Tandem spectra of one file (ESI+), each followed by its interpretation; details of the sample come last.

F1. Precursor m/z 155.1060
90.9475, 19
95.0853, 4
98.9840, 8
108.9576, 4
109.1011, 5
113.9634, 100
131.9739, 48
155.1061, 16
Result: Best ion formula, uncertain: C9H15O2+. Some main peaks are unassigned, so the spectrum may be mixed. RT = 5.4 min

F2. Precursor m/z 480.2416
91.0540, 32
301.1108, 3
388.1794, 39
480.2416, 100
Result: Formula candidates: C21H38NO11+ 0.88. Under C21H38NO11+: peaks explained: 388.1794 C14H30NO11+, 301.1108 C10H21O10+, 91.0540 C7H7+. RT = 5.4 min

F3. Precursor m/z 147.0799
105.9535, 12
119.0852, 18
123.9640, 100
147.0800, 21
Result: Best ion formula, uncertain: C10H11O+. Some main peaks are unassigned, so the spectrum may be mixed. RT = 5.5 min

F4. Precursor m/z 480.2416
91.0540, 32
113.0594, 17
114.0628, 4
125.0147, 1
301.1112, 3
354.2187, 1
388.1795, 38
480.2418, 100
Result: Low-mass fragments fit 113.0594 C6H9O2+, 91.0540 C7H7+. Commonly read as 91.0540 (benzyl or tropylium), though other structures fit. RT = 5.5 min

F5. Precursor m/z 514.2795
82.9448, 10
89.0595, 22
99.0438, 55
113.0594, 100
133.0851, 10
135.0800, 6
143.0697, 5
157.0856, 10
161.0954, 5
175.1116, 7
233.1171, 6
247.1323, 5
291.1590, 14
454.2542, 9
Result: [M+NH4]+ of C29H36O7; probably C=C(C)C(=O)OCCOCCOc1ccc(C(C)(C)c2ccc(OCCOC(=O)C(=C)C)cc2)cc1 or a near isomer. Likely class: Benzene and substituted derivatives. RT = 5.8 min.
Peak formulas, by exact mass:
- 99.0438: C5H7O2+
- 113.0594: C6H9O2+
- 135.0800: C9H11O+
- 143.0697: C7H11O3+
- 157.0856: C8H13O3+
- 161.0954: C11H13O+
- 175.1116: C12H15O+
- 233.1171: C14H17O3+
- 247.1323: C15H19O3+
- 291.1590: C17H23O4+
Candidates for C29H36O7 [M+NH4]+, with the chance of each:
- 0.13 C=C(C)C(=O)OCCOCCOc1ccc(C(C)(C)c2ccc(OCCOC(=O)C(=C)C)cc2)cc1
- 0.87 not listed

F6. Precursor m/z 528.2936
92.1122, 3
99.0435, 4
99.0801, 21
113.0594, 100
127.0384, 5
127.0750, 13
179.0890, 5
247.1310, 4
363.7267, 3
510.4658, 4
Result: C30H42NO7+; most likely C30H38O7 as [M+NH4]+. No structure assigned. RT = 5.8 min.
Peak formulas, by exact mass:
- 99.0435: C5H7O2+
- 99.0801: C6H11O+
- 113.0594: C6H9O2+
- 127.0384: C6H7O3+
- 127.0750: C7H11O2+
- 247.1310: C15H19O3+

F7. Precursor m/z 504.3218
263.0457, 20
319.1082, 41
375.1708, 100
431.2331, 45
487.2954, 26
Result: Tentatively CC(C)(C)c1cc2c(c(C(C)(C)C)c1)OP(=O)(O)Oc1c(cc(C(C)(C)C)cc1C(C)(C)C)C2 (C29H43O4P, [M+NH4]+). RT = 5.9 min.
Peak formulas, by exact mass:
- 263.0457: C13H12O4P+
- 319.1082: C17H20O4P+
- 375.1708: C21H28O4P+
- 431.2331: C25H36O4P+ loss of C4H11N
- 487.2954: C29H44O4P+ loss of NH3
Candidates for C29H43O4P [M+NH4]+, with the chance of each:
- 0.63 CC(C)(C)c1cc2c(c(C(C)(C)C)c1)OP(=O)(O)Oc1c(cc(C(C)(C)C)cc1C(C)(C)C)C2
- 0.37 not listed

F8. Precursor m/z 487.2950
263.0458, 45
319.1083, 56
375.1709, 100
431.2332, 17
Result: Tentatively CC(C)(C)c1cc2c(c(C(C)(C)C)c1)OP(=O)(O)Oc1c(cc(C(C)(C)C)cc1C(C)(C)C)C2 (C29H43O4P, [M+H]+). Likely class: Organic phosphoric acids and derivatives. RT = 5.9 min.
Peak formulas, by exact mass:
- 263.0458: C13H12O4P+
- 319.1083: C17H20O4P+
- 375.1709: C21H28O4P+
- 431.2332: C25H36O4P+ loss of C4H8
Candidates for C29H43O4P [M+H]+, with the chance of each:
- 0.54 CC(C)(C)c1cc2c(c(C(C)(C)C)c1)OP(=O)(O)Oc1c(cc(C(C)(C)C)cc1C(C)(C)C)C2
- 0.04 CC(C)(C)c1ccc2c(C(C)(C)C)c1Cc1c(C(C)(C)C)ccc(c1C(C)(C)C)OP(=O)(O)O2
- 0.04 COP1(=O)Oc2c(cc(C(C)(C)C)cc2C(C)(C)C)-c2cc(C(C)(C)C)cc(C(C)(C)C)c2O1
- 0.04 CC(C)(C)c1cc2c(c(C(C)(C)C)c1)Cc1c(cc(C(C)(C)C)cc1C(C)(C)C)OP(=O)(O)O2
- 0.34 not listed

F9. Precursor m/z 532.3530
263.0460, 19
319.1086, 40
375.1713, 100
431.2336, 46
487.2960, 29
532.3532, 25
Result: Best ion formula, uncertain: C24H54NO9S+. This scan alone may not settle the call. RT = 6.0 min

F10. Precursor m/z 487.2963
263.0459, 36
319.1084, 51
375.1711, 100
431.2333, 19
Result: Tentatively CC(C)(C)c1cc2c(c(C(C)(C)C)c1)OP(=O)(O)Oc1c(cc(C(C)(C)C)cc1C(C)(C)C)C2 (C29H43O4P, [M+H]+). Likely class: Organic phosphoric acids and derivatives. RT = 6.0 min.
Peak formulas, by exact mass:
- 263.0459: C13H12O4P+
- 319.1084: C17H20O4P+
- 375.1711: C21H28O4P+
- 431.2333: C25H36O4P+ loss of C4H8
Candidates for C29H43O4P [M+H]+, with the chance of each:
- 0.54 CC(C)(C)c1cc2c(c(C(C)(C)C)c1)OP(=O)(O)Oc1c(cc(C(C)(C)C)cc1C(C)(C)C)C2
- 0.04 CC(C)(C)c1ccc2c(C(C)(C)C)c1Cc1c(C(C)(C)C)ccc(c1C(C)(C)C)OP(=O)(O)O2
- 0.04 COP1(=O)Oc2c(cc(C(C)(C)C)cc2C(C)(C)C)-c2cc(C(C)(C)C)cc(C(C)(C)C)c2O1
- 0.04 CC(C)(C)c1cc2c(c(C(C)(C)C)c1)Cc1c(cc(C(C)(C)C)cc1C(C)(C)C)OP(=O)(O)O2
- 0.34 not listed

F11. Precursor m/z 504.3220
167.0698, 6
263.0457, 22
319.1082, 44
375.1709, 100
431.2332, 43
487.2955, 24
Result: Tentatively CC(C)(C)c1cc2c(c(C(C)(C)C)c1)OP(=O)(O)Oc1c(cc(C(C)(C)C)cc1C(C)(C)C)C2 (C29H43O4P, [M+NH4]+). RT = 6.0 min.
Peak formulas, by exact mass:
- 263.0457: C13H12O4P+
- 319.1082: C17H20O4P+
- 375.1709: C21H28O4P+
- 431.2332: C25H36O4P+ loss of C4H11N
- 487.2955: C29H44O4P+ loss of NH3
Candidates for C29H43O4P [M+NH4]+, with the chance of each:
- 0.63 CC(C)(C)c1cc2c(c(C(C)(C)C)c1)OP(=O)(O)Oc1c(cc(C(C)(C)C)cc1C(C)(C)C)C2
- 0.37 not listed

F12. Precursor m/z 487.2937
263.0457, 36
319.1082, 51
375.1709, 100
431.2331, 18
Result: Tentatively CC(C)(C)c1cc2c(c(C(C)(C)C)c1)OP(=O)(O)Oc1c(cc(C(C)(C)C)cc1C(C)(C)C)C2 (C29H43O4P, [M+H]+). Likely class: Organic phosphoric acids and derivatives. RT = 6.0 min.
Peak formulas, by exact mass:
- 263.0457: C13H12O4P+
- 319.1082: C17H20O4P+
- 375.1709: C21H28O4P+
- 431.2331: C25H36O4P+ loss of C4H8
Candidates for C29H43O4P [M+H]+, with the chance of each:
- 0.54 CC(C)(C)c1cc2c(c(C(C)(C)C)c1)OP(=O)(O)Oc1c(cc(C(C)(C)C)cc1C(C)(C)C)C2
- 0.04 CC(C)(C)c1ccc2c(C(C)(C)C)c1Cc1c(C(C)(C)C)ccc(c1C(C)(C)C)OP(=O)(O)O2
- 0.04 COP1(=O)Oc2c(cc(C(C)(C)C)cc2C(C)(C)C)-c2cc(C(C)(C)C)cc(C(C)(C)C)c2O1
- 0.04 CC(C)(C)c1cc2c(c(C(C)(C)C)c1)Cc1c(cc(C(C)(C)C)cc1C(C)(C)C)OP(=O)(O)O2
- 0.34 not listed

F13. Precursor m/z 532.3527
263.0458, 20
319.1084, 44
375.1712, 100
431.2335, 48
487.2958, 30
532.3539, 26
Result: Best ion formula, uncertain: C24H54NO9S+. This scan alone may not settle the call. RT = 6.1 min

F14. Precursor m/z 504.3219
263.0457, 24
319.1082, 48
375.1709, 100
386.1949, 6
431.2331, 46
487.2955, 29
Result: Tentatively CC(C)(C)c1cc2c(c(C(C)(C)C)c1)OP(=O)(O)Oc1c(cc(C(C)(C)C)cc1C(C)(C)C)C2 (C29H43O4P, [M+NH4]+). RT = 6.1 min.
Peak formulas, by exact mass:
- 263.0457: C13H12O4P+
- 319.1082: C17H20O4P+
- 375.1709: C21H28O4P+
- 431.2331: C25H36O4P+ loss of C4H11N
- 487.2955: C29H44O4P+ loss of NH3
Candidates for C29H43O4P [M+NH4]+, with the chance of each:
- 0.63 CC(C)(C)c1cc2c(c(C(C)(C)C)c1)OP(=O)(O)Oc1c(cc(C(C)(C)C)cc1C(C)(C)C)C2
- 0.37 not listed

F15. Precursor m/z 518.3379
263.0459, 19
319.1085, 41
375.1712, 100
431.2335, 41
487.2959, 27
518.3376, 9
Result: Precursor loses CH5N to 487.2959. Formula candidates: C30H49NO4P+ 0.33. RT = 6.1 min

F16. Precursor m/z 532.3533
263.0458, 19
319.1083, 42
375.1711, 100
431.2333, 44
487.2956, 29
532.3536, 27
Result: Precursor loses C2H7N to 487.2956. Formula candidates: C31H51NO4P+ 0.37. RT = 6.2 min

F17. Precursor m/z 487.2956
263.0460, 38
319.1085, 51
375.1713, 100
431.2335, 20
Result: Tentatively CC(C)(C)c1cc2c(c(C(C)(C)C)c1)OP(=O)(O)Oc1c(cc(C(C)(C)C)cc1C(C)(C)C)C2 (C29H43O4P, [M+H]+). Likely class: Organic phosphoric acids and derivatives. RT = 6.2 min.
Peak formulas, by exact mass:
- 263.0460: C13H12O4P+
- 319.1085: C17H20O4P+
- 375.1713: C21H28O4P+
- 431.2335: C25H36O4P+ loss of C4H8
Candidates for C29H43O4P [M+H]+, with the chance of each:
- 0.54 CC(C)(C)c1cc2c(c(C(C)(C)C)c1)OP(=O)(O)Oc1c(cc(C(C)(C)C)cc1C(C)(C)C)C2
- 0.04 CC(C)(C)c1ccc2c(C(C)(C)C)c1Cc1c(C(C)(C)C)ccc(c1C(C)(C)C)OP(=O)(O)O2
- 0.04 COP1(=O)Oc2c(cc(C(C)(C)C)cc2C(C)(C)C)-c2cc(C(C)(C)C)cc(C(C)(C)C)c2O1
- 0.04 CC(C)(C)c1cc2c(c(C(C)(C)C)c1)Cc1c(cc(C(C)(C)C)cc1C(C)(C)C)OP(=O)(O)O2
- 0.34 not listed

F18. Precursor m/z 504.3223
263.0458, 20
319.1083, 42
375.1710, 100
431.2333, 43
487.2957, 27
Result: Tentatively CC(C)(C)c1cc2c(c(C(C)(C)C)c1)OP(=O)(O)Oc1c(cc(C(C)(C)C)cc1C(C)(C)C)C2 (C29H43O4P, [M+NH4]+). RT = 6.2 min.
Peak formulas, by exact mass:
- 263.0458: C13H12O4P+
- 319.1083: C17H20O4P+
- 375.1710: C21H28O4P+
- 431.2333: C25H36O4P+ loss of C4H11N
- 487.2957: C29H44O4P+ loss of NH3
Candidates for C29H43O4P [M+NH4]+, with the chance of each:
- 0.63 CC(C)(C)c1cc2c(c(C(C)(C)C)c1)OP(=O)(O)Oc1c(cc(C(C)(C)C)cc1C(C)(C)C)C2
- 0.37 not listed

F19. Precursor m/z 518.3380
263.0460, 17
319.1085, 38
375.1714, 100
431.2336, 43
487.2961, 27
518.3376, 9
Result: Precursor loses CH5N to 487.2961. Formula candidates: C30H49NO4P+ 0.35. RT = 6.2 min

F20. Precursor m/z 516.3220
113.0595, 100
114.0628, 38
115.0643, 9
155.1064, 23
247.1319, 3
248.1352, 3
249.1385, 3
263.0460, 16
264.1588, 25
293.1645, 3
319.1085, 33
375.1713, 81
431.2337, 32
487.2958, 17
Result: Best ion formula, uncertain: C30H47NO4P+. Another ion of the same compound would help confirm this. RT = 6.3 min

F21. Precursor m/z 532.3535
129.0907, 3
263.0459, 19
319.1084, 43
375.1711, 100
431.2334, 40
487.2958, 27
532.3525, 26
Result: Precursor loses C2H7N to 487.2958. Formula candidates: C31H51NO4P+ 0.30. RT = 6.3 min

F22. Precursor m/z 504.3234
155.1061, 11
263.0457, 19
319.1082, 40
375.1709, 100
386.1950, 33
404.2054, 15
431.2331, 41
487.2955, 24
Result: Tentatively CC(C)(C)c1cc2c(c(C(C)(C)C)c1)OP(=O)(O)Oc1c(cc(C(C)(C)C)cc1C(C)(C)C)C2 (C29H43O4P, [M+NH4]+). RT = 6.3 min.
Peak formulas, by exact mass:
- 263.0457: C13H12O4P+
- 319.1082: C17H20O4P+
- 375.1709: C21H28O4P+
- 431.2331: C25H36O4P+ loss of C4H11N
- 487.2955: C29H44O4P+ loss of NH3
Candidates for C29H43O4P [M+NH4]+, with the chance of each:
- 0.61 CC(C)(C)c1cc2c(c(C(C)(C)C)c1)OP(=O)(O)Oc1c(cc(C(C)(C)C)cc1C(C)(C)C)C2
- 0.39 not listed

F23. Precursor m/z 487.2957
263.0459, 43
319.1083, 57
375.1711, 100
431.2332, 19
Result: Tentatively CC(C)(C)c1cc2c(c(C(C)(C)C)c1)OP(=O)(O)Oc1c(cc(C(C)(C)C)cc1C(C)(C)C)C2 (C29H43O4P, [M+H]+). Likely class: Organic phosphoric acids and derivatives. RT = 6.3 min.
Peak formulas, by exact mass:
- 263.0459: C13H12O4P+
- 319.1083: C17H20O4P+
- 375.1711: C21H28O4P+
- 431.2332: C25H36O4P+ loss of C4H8
Candidates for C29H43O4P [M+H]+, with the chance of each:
- 0.54 CC(C)(C)c1cc2c(c(C(C)(C)C)c1)OP(=O)(O)Oc1c(cc(C(C)(C)C)cc1C(C)(C)C)C2
- 0.04 CC(C)(C)c1ccc2c(C(C)(C)C)c1Cc1c(C(C)(C)C)ccc(c1C(C)(C)C)OP(=O)(O)O2
- 0.04 COP1(=O)Oc2c(cc(C(C)(C)C)cc2C(C)(C)C)-c2cc(C(C)(C)C)cc(C(C)(C)C)c2O1
- 0.04 CC(C)(C)c1cc2c(c(C(C)(C)C)c1)Cc1c(cc(C(C)(C)C)cc1C(C)(C)C)OP(=O)(O)O2
- 0.34 not listed

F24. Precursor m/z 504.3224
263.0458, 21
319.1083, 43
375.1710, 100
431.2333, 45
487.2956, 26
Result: Tentatively CC(C)(C)c1cc2c(c(C(C)(C)C)c1)OP(=O)(O)Oc1c(cc(C(C)(C)C)cc1C(C)(C)C)C2 (C29H43O4P, [M+NH4]+). RT = 6.4 min.
Peak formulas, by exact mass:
- 263.0458: C13H12O4P+
- 319.1083: C17H20O4P+
- 375.1710: C21H28O4P+
- 431.2333: C25H36O4P+ loss of C4H11N
- 487.2956: C29H44O4P+ loss of NH3
Candidates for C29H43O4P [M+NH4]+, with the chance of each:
- 0.63 CC(C)(C)c1cc2c(c(C(C)(C)C)c1)OP(=O)(O)Oc1c(cc(C(C)(C)C)cc1C(C)(C)C)C2
- 0.37 not listed

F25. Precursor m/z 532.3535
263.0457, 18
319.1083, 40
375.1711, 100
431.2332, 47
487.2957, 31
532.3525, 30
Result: Precursor loses C2H7N to 487.2957. Formula candidates: C31H51NO4P+ 0.37. RT = 6.4 min

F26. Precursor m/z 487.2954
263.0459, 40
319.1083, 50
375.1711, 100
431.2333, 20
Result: Tentatively CC(C)(C)c1cc2c(c(C(C)(C)C)c1)OP(=O)(O)Oc1c(cc(C(C)(C)C)cc1C(C)(C)C)C2 (C29H43O4P, [M+H]+). Likely class: Organic phosphoric acids and derivatives. RT = 6.4 min.
Peak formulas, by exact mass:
- 263.0459: C13H12O4P+
- 319.1083: C17H20O4P+
- 375.1711: C21H28O4P+
- 431.2333: C25H36O4P+ loss of C4H8
Candidates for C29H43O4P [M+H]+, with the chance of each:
- 0.54 CC(C)(C)c1cc2c(c(C(C)(C)C)c1)OP(=O)(O)Oc1c(cc(C(C)(C)C)cc1C(C)(C)C)C2
- 0.04 CC(C)(C)c1ccc2c(C(C)(C)C)c1Cc1c(C(C)(C)C)ccc(c1C(C)(C)C)OP(=O)(O)O2
- 0.04 COP1(=O)Oc2c(cc(C(C)(C)C)cc2C(C)(C)C)-c2cc(C(C)(C)C)cc(C(C)(C)C)c2O1
- 0.04 CC(C)(C)c1cc2c(c(C(C)(C)C)c1)Cc1c(cc(C(C)(C)C)cc1C(C)(C)C)OP(=O)(O)O2
- 0.34 not listed

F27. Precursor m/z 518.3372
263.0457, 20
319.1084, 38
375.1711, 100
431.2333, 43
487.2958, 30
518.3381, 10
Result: Best ion formula, uncertain: C30H46NO6+. The selected precursor is its M+2 isotope peak. RT = 6.4 min

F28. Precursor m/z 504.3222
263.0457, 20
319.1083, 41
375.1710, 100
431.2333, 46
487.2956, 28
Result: Tentatively CC(C)(C)c1cc2c(c(C(C)(C)C)c1)OP(=O)(O)Oc1c(cc(C(C)(C)C)cc1C(C)(C)C)C2 (C29H43O4P, [M+NH4]+). RT = 6.5 min.
Peak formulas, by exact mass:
- 263.0457: C13H12O4P+
- 319.1083: C17H20O4P+
- 375.1710: C21H28O4P+
- 431.2333: C25H36O4P+ loss of C4H11N
- 487.2956: C29H44O4P+ loss of NH3
Candidates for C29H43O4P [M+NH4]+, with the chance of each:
- 0.63 CC(C)(C)c1cc2c(c(C(C)(C)C)c1)OP(=O)(O)Oc1c(cc(C(C)(C)C)cc1C(C)(C)C)C2
- 0.37 not listed

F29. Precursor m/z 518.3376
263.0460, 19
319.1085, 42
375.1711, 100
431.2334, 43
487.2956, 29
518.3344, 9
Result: Precursor loses CH5N to 487.2956. Formula candidates: C30H49NO4P+ 0.34. RT = 6.5 min

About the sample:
Sample origin: Homo sapiens
Acquired on: Q Exactive
Preparation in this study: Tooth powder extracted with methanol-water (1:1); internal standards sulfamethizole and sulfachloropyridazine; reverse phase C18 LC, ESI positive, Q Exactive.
Clinical group: no disease reported
Extract: methanol-water (1:1)
Material: tooth powder
Method: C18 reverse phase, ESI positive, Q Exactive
Study: phase2 1000 teeth
